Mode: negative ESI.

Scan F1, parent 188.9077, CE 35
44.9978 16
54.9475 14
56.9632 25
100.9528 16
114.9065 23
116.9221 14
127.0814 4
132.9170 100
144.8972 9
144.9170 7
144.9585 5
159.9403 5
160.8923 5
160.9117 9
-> Reads as inorganic or metal-containing ion. (p = 0.80). Eluted at 14.8 min.

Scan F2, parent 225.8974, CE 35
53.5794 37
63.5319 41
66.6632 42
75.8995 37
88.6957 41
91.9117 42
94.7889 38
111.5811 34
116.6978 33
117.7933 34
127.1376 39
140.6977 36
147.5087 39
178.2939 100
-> Reads as inorganic or metal-containing ion. A better scan would help confirm this. (p = 0.78). Eluted at 14.9 min.

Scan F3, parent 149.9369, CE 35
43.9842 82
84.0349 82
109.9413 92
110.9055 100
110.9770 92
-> Reads as inorganic or metal-containing ion. (p = 0.65). Eluted at 15.0 min.

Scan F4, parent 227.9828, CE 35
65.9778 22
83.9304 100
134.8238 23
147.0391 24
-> Reads as inorganic or metal-containing ion. (p = 0.65). Eluted at 15.0 min.

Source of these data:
Organism: Homo sapiens
Mass spectrometer: Thermo Orbitrap Fusion Lumos Tribrid
Material: bone marrow serum
Method: reversed-phase negative
Time: day 28 after CAR T infusion
Clinical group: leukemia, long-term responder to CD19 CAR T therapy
Treatment: CD19 CAR T cell therapy
This injection: sample source: Bone marrow serum
Dataset: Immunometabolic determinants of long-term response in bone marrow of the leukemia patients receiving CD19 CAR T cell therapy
